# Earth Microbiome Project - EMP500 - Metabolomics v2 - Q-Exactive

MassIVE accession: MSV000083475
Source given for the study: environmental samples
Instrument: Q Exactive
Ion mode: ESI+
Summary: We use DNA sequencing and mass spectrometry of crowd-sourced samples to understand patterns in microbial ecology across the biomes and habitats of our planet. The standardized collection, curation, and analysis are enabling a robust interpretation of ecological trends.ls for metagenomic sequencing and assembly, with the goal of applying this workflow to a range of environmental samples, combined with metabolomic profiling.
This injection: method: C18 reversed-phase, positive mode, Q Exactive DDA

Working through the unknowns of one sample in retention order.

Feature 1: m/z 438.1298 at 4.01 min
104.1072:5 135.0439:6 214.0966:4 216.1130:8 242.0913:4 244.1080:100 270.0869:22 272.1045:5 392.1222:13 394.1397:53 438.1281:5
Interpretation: Losses from the precursor: CO2 to 394.1397. Ranked ion formulas (unconfirmed): C19H26ClNNaO7+ (90% of fragment height). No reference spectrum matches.

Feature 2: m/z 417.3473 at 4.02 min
55.0547:7[C4H7+] 67.0546:28[C5H7+] 69.0702:18[C5H9+] 71.0858:10[C5H11+] 79.0544:18[C6H7+] 81.0700:45[C6H9+] 83.0856:9[C6H11+] 91.0542:14[C7H7+] 93.0699:22[C7H9+] 95.0855:49[C7H11+] 98.9842:49 99.0806:9[C6H11O+] 105.0701:11[C8H9+] 107.0856:16[C8H11+] 109.1012:23[C8H13+] 111.0802:15[C7H11O+] 117.0698:5[C9H9+] 119.0853:11[C9H11+] 121.1009:13 123.1168:6[C9H15+] 131.0855:6[C10H11+] 133.1014:11[C10H13+] 135.1166:11[C10H15+] 139.1116:7[C9H15O+] 147.1171:8[C11H15+] 149.1326:13[C11H17+] 155.0103:100 161.1327:10[C12H17+] 163.1479:5[C12H19+] 165.1640:7[C12H21+] 245.2265:12[C18H29+ loss of C8H16N2O2] 263.2375:10[C18H31O+ loss of C8H14N2O] 293.1132:8 381.3285:9 399.2173:9 417.3480:6[C26H45N2O2+ (precursor)]
Interpretation: Ion formula probably C26H45N2O2+. This scan alone may not settle the call. Estimated probability 0.76.

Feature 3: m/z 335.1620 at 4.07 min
55.0547:8[C4H7+] 57.0340:11[C3H5O+] 67.0546:25[C5H7+] 69.0702:11[C5H9+] 79.0544:21[C6H7+] 81.0701:79[C6H9+] 83.0857:8[C6H11+] 91.0540:5[C7H7+] 93.0698:25[C7H9+] 95.0855:38[C7H11+] 97.0650:4[C6H9O+] 97.1010:5[C7H13+] 98.9842:53 99.0806:8[C6H11O+] 105.0698:5[C8H9+] 107.0856:27[C8H11+] 109.0650:5[C7H9O+] 109.1010:7[C8H13+] 111.0807:6[C7H11O+] 119.0854:7[C9H11+] 121.1012:46 135.1165:8[C10H15+] 145.1012:4[C11H13+ loss of C9H11NaO3] 155.0104:100 159.1166:5[C12H15+ loss of C8H9NaO3] 163.1479:39[C12H19+ loss of C8H5NaO3]
Interpretation: Ion formula probably C20H24NaO3+. This ion alone may not settle the call. Estimated probability 0.87.

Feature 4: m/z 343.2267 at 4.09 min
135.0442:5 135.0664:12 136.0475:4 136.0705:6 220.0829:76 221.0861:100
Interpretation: Likely siloxane background ion. Estimated probability 0.95.

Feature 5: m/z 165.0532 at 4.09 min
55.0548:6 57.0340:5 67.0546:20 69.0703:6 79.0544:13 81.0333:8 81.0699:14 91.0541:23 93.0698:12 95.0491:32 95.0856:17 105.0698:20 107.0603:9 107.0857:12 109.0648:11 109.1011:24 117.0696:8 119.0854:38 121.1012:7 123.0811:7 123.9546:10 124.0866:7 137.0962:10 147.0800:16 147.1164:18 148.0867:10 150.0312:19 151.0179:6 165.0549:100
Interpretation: By mass alone: 117.0696 C9H9+, 109.0648 C7H9O+, 107.0603 C6H7N2+, 105.0698 C8H9+, 95.0491 C6H7O+, 93.0698 C7H9+, 91.0541 C7H7+, 81.0699 C6H9+, 81.0333 C5H5O+, 79.0544 C6H7+, 67.0546 C5H7+. Formula: undetermined. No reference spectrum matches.

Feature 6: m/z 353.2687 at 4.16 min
55.0547:16[C4H7+] 57.0340:18[C3H5O+] 67.0546:37[C5H7+] 69.0702:26[C5H9+] 75.0443:11[C3H7O2+] 79.0544:27[C6H7+] 81.0700:100[C6H9+] 83.0857:21[C6H11+] 91.0544:9[C7H7+] 93.0699:34[C7H9+] 95.0491:10[C6H7O+] 95.0855:58[C7H11+] 97.0649:18[C6H9O+] 97.1011:12[C7H13+] 105.0699:11[C8H9+] 107.0854:31[C8H11+] 109.0648:42[C7H9O+] 109.1012:26[C8H13+] 119.0854:14[C9H11+] 121.1012:27 123.1170:10[C9H15+] 131.0855:11[C10H11+] 133.1010:13[C10H13+] 135.0801:9[C9H11O+] 135.1166:22[C10H15+] 137.0965:11[C9H13O+] 139.1116:13[C9H15O+] 145.1012:12[C11H13+] 149.0960:9[C10H13O+] 149.1322:13[C11H17+] 159.1164:10[C12H15+ loss of C9H22O4] 161.1326:12[C12H17+ loss of C9H20O4] 243.2101:10[C18H27+ loss of C3H10O4] 261.2212:41[C18H29O+ loss of C3H8O3] 279.2314:15[C18H31O2+ loss of C3H6O2] 353.2686:40[C21H37O4+ (precursor)]
Interpretation: Tentatively the lipid MG 18:3 (C21H36O4, [M+H]+). Estimated probability 0.56.

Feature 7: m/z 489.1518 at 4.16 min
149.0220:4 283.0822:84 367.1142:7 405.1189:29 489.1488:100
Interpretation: Formula: undetermined. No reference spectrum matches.

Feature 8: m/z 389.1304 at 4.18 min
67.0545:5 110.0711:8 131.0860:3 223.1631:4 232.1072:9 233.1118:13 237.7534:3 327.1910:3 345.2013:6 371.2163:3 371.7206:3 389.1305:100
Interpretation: By mass alone: 110.0711 C5H8N3+, 67.0545 C5H7+. Formula: undetermined. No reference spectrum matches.

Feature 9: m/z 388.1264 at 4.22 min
81.0699:4[C6H9+] 110.0713:46[C5H8N3+] 135.0438:12[C8H7O2+] 139.1121:6 222.1600:16 232.1081:100[C12H14N3O2+ loss of C8H5NaO2] 326.1862:27 342.2164:5 344.1966:47 352.2039:5 370.2126:26 388.1280:44[C20H19N3NaO4+ (precursor)]
Interpretation: Tentatively Leucettamine A, Cn1c(Cc2ccc3c(c2)OCO3)c(Cc2ccc3c(c2)OCO3)[nH]c1=N (C20H19N3O4, [M+Na]+). This ion alone may not settle the call. Estimated probability 0.61.

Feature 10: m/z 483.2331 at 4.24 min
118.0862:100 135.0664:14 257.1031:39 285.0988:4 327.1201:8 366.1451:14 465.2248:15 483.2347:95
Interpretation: By mass alone: 135.0664 C6H7N4+, 118.0862 C5H12NO2+. Formula: undetermined. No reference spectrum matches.

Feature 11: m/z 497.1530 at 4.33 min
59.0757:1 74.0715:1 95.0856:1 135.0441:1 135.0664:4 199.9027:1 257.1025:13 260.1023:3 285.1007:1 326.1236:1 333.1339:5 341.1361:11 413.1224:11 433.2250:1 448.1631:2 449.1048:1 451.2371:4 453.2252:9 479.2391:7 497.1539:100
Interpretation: By mass alone: 135.0664 C6H7N4+, 95.0856 C7H11+, 74.0715 C2H8N3+. Formula: undetermined. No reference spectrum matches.

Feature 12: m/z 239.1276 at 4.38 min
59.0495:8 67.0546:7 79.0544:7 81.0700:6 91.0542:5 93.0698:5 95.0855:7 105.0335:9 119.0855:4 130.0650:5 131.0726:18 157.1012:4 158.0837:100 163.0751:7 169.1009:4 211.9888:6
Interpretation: Composition C13H19O4+; not identified further. This scan alone may not settle the call. Much of the strong signal is not assigned to this ion.

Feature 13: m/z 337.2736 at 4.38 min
55.0547:25[C4H7+] 57.0339:15[C3H5O+] 57.0703:13[C4H9+] 67.0545:52[C5H7+] 69.0701:36[C5H9+] 71.0858:11[C5H11+] 75.0442:11[C3H7O2+] 79.0544:16[C6H7+] 81.0700:95[C6H9+] 83.0857:23[C6H11+] 91.0543:14[C7H7+] 93.0698:40[C7H9+] 95.0855:100[C7H11+] 97.0647:8[C6H9O+] 97.1013:13[C7H13+] 105.0697:22[C8H9+] 107.0854:37[C8H11+] 109.1011:47[C8H13+] 111.0801:10[C7H11O+] 119.0854:26[C9H11+] 121.1010:31 123.1168:26[C9H15+] 133.1011:28[C10H13+] 135.1166:25[C10H15+] 137.1320:15[C10H17+] 147.1165:19[C11H15+ loss of C10H22O3] 149.1324:21[C11H17+ loss of C10H20O3] 151.1479:12[C11H19+ loss of C10H18O3] 153.1270:13[C10H17O+ loss of C11H20O2] 161.1323:22[C12H17+ loss of C9H20O3] 163.1479:29[C12H19+ loss of C9H18O3] 175.1482:23[C13H19+ loss of C8H18O3] 189.1637:14[C14H21+ loss of C7H16O3] 245.2264:43[C18H29+ loss of C3H8O3] 263.2371:36[C18H31O+ loss of C3H6O2] 337.2738:72[C21H37O3+ (precursor)]
Interpretation: Tentatively the lipid MG 18:2 (C21H38O4, [M+H-H2O]+). Estimated probability 0.69.

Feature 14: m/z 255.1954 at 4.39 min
55.0547:22[C4H7+] 57.0339:26[C3H5O+ loss of C12H22O2] 57.0704:11[C4H9+ loss of C11H18O3] 67.0545:54[C5H7+ loss of C10H20O3] 68.0578:6 69.0701:27[C5H9+ loss of C10H18O3] 71.0494:7[C4H7O+ loss of C11H20O2] 75.0443:9[C3H7O2+ loss of C12H20O] 79.0544:32[C6H7+ loss of C9H20O3] 81.0700:100[C6H9+ loss of C9H18O3] 82.0732:9 83.0857:32[C6H11+ loss of C9H16O3] 85.0649:7[C5H9O+ loss of C10H18O2] 91.0542:7[C7H7+ loss of C8H20O3] 93.0699:34[C7H9+ loss of C8H18O3] 94.0733:5 95.0855:76[C7H11+ loss of C8H16O3] 96.0887:11 97.0648:6[C6H9O+ loss of C9H18O2] 97.1012:16[C7H13+ loss of C8H14O3] 99.0803:5[C6H11O+ loss of C9H16O2] 105.0700:6[C8H9+ loss of C7H18O3] 107.0855:33[C8H11+ loss of C7H16O3] 109.1012:19[C8H13+ loss of C7H14O3] 110.1043:5 111.0804:7[C7H11O+ loss of C8H16O2] 121.1011:54 127.0614:16 135.1165:8[C10H15+ loss of C5H12O3] 163.1481:45[C12H19+ loss of C3H8O3] 181.1581:13[C12H21O+ loss of C3H6O2] 237.2407:44 255.1932:15[C15H27O3+ (precursor)]
Interpretation: Tentatively 14-methoxy-14-oxotetradecanoic acid, COC(=O)CCCCCCCCCCCCC(=O)O or a related isomer (C15H28O4, [M+H-H2O]+). Estimated probability 0.51.
Candidates for C15H28O4 [M+H-H2O]+, with the chance of each: 0.19 14-methoxy-14-oxotetradecanoic acid, COC(=O)CCCCCCCCCCCCC(=O)O; 0.81 none of these

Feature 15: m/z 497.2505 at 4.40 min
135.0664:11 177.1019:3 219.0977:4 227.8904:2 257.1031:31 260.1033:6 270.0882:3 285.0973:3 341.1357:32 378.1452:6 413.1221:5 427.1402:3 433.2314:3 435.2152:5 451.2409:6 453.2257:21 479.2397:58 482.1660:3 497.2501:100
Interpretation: Losses from the precursor: H2O to 479.2397. By mass alone: 135.0664 C6H7N4+. Ranked ion formulas (unconfirmed): C25H33N6O5+ (80% of fragment height). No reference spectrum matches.

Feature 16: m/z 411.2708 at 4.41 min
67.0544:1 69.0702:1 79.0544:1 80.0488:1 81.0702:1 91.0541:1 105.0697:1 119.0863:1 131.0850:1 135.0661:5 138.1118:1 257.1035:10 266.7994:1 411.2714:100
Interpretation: By mass alone: 135.0661 C6H7N4+, 131.0850 C10H11+, 105.0697 C8H9+, 91.0541 C7H7+, 81.0702 C6H9+, 79.0544 C6H7+, 69.0702 C5H9+, 67.0544 C5H7+. Formula: undetermined. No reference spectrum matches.
